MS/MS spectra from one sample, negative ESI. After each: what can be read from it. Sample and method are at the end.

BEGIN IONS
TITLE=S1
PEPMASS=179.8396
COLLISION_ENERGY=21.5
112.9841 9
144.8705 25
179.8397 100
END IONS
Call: Likely inorganic or metal-containing ion. Eluted at 1837 s.

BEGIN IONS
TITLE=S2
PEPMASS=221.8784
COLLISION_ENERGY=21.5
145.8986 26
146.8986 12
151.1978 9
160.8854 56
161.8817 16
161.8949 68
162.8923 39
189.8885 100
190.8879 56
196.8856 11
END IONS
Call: Likely inorganic or metal-containing ion. Eluted at 1838 s.

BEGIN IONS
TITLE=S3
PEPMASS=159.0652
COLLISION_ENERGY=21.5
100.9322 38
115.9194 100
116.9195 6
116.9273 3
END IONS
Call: Likely inorganic or metal-containing ion. The spectrum may be mixed. Eluted at 1838 s.

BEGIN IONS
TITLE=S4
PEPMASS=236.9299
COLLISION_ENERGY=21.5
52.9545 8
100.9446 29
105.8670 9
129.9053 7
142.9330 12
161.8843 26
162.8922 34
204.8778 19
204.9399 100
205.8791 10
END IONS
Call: Likely inorganic or metal-containing ion. Eluted at 1838 s.

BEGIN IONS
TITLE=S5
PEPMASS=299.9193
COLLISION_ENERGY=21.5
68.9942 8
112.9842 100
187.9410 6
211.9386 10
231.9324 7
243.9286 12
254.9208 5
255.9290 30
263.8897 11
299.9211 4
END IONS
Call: Likely inorganic or metal-containing ion. Eluted at 1839 s.

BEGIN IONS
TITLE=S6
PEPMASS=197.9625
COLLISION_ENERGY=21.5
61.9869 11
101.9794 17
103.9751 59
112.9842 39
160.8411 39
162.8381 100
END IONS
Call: Likely inorganic or metal-containing ion. The spectrum may be mixed. Eluted at 1840 s.

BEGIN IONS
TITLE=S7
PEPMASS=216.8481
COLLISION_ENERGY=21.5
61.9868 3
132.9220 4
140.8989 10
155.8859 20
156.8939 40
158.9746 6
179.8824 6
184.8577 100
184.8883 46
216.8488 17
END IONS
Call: Likely inorganic or metal-containing ion. The spectrum may be mixed. Eluted at 1840 s.

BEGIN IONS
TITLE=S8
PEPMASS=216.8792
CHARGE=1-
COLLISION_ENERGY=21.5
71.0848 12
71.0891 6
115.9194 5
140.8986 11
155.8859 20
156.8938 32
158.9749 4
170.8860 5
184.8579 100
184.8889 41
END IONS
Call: Likely inorganic or metal-containing ion. The spectrum may be mixed. Eluted at 1842 s.

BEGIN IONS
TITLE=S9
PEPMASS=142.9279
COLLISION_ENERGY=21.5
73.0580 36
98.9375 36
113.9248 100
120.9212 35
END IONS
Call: Likely inorganic or metal-containing ion. Eluted at 1842 s.

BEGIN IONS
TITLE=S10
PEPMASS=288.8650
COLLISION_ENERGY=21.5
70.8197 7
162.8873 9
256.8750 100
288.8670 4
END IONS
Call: Likely inorganic or metal-containing ion. This scan alone may not settle the call. Eluted at 1843 s.

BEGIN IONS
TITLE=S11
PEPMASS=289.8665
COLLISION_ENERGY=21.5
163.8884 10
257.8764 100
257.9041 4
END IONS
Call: Likely inorganic or metal-containing ion. This scan alone may not settle the call. Eluted at 1843 s.

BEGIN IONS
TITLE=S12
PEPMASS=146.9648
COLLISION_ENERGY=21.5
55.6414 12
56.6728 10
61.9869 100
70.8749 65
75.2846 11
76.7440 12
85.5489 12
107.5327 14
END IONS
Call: Likely inorganic or metal-containing ion. This scan alone may not settle the call. Eluted at 1843 s.

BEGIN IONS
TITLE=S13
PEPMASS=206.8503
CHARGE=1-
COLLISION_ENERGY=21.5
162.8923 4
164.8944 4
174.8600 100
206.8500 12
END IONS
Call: Likely inorganic or metal-containing ion. Eluted at 1844 s.

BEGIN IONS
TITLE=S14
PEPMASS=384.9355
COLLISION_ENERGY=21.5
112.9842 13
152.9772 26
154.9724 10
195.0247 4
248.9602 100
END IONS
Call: Likely inorganic or metal-containing ion. Eluted at 1844 s.

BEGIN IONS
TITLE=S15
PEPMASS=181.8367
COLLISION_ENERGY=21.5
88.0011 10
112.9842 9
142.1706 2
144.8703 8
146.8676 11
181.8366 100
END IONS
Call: Likely inorganic or metal-containing ion. Eluted at 1845 s.

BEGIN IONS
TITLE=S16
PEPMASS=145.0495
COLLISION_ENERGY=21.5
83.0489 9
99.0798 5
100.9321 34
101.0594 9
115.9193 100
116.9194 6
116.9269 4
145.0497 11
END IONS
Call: Likely inorganic or metal-containing ion. The spectrum may be mixed. Eluted at 1845 s.

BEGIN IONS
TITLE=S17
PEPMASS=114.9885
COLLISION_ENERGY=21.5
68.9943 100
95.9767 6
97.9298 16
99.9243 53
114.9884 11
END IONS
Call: Likely inorganic or metal-containing ion. This scan alone may not settle the call. The spectrum may be mixed. Eluted at 1845 s.

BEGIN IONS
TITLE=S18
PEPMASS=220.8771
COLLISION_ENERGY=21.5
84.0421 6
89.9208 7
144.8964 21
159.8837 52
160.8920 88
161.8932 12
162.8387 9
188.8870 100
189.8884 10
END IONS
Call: Likely inorganic or metal-containing ion. Eluted at 1846 s.

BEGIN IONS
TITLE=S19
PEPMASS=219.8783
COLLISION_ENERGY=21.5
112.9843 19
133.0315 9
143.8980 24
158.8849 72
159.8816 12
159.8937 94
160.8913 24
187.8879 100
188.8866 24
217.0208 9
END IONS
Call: Likely inorganic or metal-containing ion. Eluted at 1846 s.

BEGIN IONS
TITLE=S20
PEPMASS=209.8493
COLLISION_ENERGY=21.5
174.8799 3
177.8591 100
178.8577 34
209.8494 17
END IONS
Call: Likely inorganic or metal-containing ion. Eluted at 1847 s.

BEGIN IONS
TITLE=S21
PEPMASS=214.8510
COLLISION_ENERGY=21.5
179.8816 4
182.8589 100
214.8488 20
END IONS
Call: Likely inorganic or metal-containing ion. This scan alone may not settle the call. The spectrum may be mixed. Eluted at 1847 s.

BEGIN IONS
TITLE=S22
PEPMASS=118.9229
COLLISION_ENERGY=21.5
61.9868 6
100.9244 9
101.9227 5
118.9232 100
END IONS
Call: Likely inorganic or metal-containing ion. This scan alone may not settle the call. The spectrum may be mixed. Eluted at 1848 s.

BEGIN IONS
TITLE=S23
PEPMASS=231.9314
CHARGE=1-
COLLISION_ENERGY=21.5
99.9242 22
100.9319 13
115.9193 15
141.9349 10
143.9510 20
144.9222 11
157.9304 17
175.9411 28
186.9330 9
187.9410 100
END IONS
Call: Likely inorganic or metal-containing ion. Eluted at 1848 s.

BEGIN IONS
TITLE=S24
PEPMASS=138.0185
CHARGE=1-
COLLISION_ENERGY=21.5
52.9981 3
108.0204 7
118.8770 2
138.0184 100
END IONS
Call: Likely inorganic or metal-containing ion. This scan alone may not settle the call. Eluted at 1848 s.

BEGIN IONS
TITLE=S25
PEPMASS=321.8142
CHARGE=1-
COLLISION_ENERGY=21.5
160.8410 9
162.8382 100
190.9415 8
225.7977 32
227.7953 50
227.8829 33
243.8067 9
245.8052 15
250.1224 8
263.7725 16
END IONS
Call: Likely inorganic or metal-containing ion. Eluted at 1848 s.

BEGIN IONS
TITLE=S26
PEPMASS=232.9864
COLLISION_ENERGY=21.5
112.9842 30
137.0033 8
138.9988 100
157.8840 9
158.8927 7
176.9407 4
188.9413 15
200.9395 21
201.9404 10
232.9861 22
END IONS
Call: Likely inorganic or metal-containing ion. The spectrum may be mixed. Eluted at 1849 s.

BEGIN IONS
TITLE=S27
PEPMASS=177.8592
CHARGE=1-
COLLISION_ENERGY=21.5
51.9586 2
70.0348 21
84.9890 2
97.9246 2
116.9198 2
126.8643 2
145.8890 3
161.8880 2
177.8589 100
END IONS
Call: Likely inorganic or metal-containing ion. This scan alone may not settle the call. Eluted at 1849 s.

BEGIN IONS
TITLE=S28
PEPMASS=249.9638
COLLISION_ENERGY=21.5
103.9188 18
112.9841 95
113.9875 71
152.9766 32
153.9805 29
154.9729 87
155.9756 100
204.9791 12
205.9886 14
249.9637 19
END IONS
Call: Likely inorganic or metal-containing ion. The spectrum may be mixed. Eluted at 1849 s.

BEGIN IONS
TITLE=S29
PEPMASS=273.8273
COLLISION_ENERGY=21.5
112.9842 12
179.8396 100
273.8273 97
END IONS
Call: Likely inorganic or metal-containing ion. This scan alone may not settle the call. Eluted at 1850 s.

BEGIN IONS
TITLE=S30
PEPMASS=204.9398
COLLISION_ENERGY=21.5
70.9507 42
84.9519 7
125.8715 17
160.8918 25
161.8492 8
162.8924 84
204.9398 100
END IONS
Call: Likely inorganic or metal-containing ion. Eluted at 1850 s.

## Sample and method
Sample origin: Solanum lycopersicum
Instrument: Thermo Q Exactive Plus Orbitrap
Study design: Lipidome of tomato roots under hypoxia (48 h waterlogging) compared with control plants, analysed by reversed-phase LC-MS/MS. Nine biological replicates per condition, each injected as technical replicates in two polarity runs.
Method: C30 reversed phase, negative mode
Extract: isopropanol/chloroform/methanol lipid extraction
Strain: Moneymaker
Treatment: hypoxia (48 h waterlogging)
Material: roots
Study: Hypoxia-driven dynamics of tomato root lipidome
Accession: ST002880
